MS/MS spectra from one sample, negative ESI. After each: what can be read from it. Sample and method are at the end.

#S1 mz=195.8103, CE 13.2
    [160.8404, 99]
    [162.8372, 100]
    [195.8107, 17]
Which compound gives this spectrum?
Reads as inorganic or metal-containing ion. It comes off at 5 s.

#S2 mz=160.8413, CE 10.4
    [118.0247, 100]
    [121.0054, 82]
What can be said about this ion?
Reads as inorganic or metal-containing ion. This scan alone may not settle the call. It comes off at 17 s.

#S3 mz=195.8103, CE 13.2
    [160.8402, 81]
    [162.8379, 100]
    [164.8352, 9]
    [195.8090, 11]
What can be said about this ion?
Reads as inorganic or metal-containing ion. It comes off at 40 s.

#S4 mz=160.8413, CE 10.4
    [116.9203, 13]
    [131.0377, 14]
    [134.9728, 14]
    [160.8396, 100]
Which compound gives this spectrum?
Reads as inorganic or metal-containing ion. This scan alone may not settle the call. It comes off at 40 s.

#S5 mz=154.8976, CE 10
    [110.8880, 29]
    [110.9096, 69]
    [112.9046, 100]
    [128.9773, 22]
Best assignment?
Reads as inorganic or metal-containing ion. This scan alone may not settle the call. It comes off at 64 s.

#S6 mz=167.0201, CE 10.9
    [124.0150, 100] [C4H2N3O2-]
    [125.0064, 13]
    [167.0164, 26]
Annotation?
Likely formula C5H4N4O3 ([M-H]-, ion C5H3N4O3-). It comes off at 67 s.
Structure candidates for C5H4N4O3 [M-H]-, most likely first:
0.10 Uric acid, O=c1[nH]c(=O)c2[nH]c(O)nc2[nH]1
0.90 something else

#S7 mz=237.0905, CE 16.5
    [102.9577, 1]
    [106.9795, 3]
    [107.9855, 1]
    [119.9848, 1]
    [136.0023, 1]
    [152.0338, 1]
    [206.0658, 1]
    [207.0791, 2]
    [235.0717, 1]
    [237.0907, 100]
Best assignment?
Best ion formula, uncertain: C8H17N2O4S-. This scan alone may not settle the call. It comes off at 74 s.

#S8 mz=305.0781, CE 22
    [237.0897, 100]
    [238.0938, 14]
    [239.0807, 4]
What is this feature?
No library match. Candidate ion formulas, none certain: C11H17N2O6S- (score 0.09, explains 79%). It comes off at 74 s.

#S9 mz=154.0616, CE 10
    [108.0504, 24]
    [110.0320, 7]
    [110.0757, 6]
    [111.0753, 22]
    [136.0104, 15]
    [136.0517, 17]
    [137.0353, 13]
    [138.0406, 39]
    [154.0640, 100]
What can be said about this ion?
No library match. No confident formula. Mass differences fit NH3 to 137.0353, H2O to 136.0517. It comes off at 79 s.

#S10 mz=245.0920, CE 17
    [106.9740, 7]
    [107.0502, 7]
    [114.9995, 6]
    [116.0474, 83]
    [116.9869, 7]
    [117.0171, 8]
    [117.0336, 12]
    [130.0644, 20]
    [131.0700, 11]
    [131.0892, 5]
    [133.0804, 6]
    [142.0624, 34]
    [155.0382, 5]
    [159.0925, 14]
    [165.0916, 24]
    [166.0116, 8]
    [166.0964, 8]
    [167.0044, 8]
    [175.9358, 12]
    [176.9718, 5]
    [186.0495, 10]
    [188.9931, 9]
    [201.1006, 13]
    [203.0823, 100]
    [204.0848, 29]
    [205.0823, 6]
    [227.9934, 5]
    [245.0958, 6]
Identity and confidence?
Likely formula C13H14N2O3 ([M-H]-, ion C13H13N2O3-). It comes off at 80 s.

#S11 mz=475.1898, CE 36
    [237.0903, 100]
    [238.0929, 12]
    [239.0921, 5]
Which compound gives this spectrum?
Best ion formula, uncertain: C16H35N4O8S2-. It comes off at 80 s.

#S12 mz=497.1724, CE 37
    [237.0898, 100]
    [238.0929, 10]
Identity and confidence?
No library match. Candidate ion formulas, none certain: C22H29N2O11- (score 0.15, explains 87%). It comes off at 83 s.

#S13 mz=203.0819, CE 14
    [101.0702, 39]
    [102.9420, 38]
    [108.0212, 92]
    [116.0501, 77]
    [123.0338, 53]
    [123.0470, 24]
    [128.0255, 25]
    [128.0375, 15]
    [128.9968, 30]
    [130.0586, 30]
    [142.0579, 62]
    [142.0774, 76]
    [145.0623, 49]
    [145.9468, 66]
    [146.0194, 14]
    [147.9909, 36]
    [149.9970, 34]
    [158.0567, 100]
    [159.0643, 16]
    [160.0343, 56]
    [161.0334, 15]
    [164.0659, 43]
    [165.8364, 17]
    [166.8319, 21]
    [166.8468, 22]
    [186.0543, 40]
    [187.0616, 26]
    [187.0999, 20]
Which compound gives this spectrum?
The ion is C11H11N2O2-. This scan alone may not settle the call. Much of the strong signal is not assigned to this ion. It comes off at 87 s.

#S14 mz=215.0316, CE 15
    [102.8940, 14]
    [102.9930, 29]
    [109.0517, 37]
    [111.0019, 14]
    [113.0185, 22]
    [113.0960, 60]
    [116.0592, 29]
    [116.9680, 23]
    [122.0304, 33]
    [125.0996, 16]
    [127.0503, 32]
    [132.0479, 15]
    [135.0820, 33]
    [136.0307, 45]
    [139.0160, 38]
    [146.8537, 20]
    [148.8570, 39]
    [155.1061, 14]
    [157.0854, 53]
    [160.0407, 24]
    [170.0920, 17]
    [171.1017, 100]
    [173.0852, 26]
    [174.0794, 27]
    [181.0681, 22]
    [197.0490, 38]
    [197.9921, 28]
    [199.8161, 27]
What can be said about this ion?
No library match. No confident formula. Small ions: 127.0503 C5H7N2O2-. It comes off at 88 s.

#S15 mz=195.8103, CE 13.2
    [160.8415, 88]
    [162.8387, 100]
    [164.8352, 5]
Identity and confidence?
Reads as inorganic or metal-containing ion. It comes off at 104 s.

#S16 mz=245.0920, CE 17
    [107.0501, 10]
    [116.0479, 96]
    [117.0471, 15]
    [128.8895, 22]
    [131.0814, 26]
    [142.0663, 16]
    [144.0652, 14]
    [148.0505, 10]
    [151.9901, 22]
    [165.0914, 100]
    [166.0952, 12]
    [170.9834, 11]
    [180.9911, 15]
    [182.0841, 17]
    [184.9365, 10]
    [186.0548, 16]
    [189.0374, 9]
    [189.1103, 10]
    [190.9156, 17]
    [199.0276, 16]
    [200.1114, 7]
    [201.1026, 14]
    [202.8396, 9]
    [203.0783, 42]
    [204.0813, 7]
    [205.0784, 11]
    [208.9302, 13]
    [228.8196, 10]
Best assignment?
Best ion formula, uncertain: C13H13N2O3-. It comes off at 119 s.

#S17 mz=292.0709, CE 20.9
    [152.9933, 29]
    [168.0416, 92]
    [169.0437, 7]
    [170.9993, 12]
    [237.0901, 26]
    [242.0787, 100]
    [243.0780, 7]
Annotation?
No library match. Candidate ion formulas, none certain: C8H20ClNO6P- (score 0.14, explains 49%). It comes off at 121 s.

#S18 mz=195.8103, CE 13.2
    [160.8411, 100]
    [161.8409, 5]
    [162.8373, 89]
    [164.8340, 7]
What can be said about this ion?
Reads as inorganic or metal-containing ion. It comes off at 139 s.

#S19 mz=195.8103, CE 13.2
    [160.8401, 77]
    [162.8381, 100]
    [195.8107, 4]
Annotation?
Reads as inorganic or metal-containing ion. It comes off at 173 s.

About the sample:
Source: Homo sapiens
Acquired on: Agilent 6550 QTOF
Preparation in this study: Chloroform-methanol (2:1) extraction split into aqueous and organic fractions, reconstituted in methanol-water with reserpine internal standard; HILIC and RPLC on Agilent 6550 Q-TOF, positive and negative ionization.
Sample: material: follicular fluid; clinical group: unexplained infertility; method: RPLC negative mode; fertility status: UI; sample source: Follicular fluid
Project: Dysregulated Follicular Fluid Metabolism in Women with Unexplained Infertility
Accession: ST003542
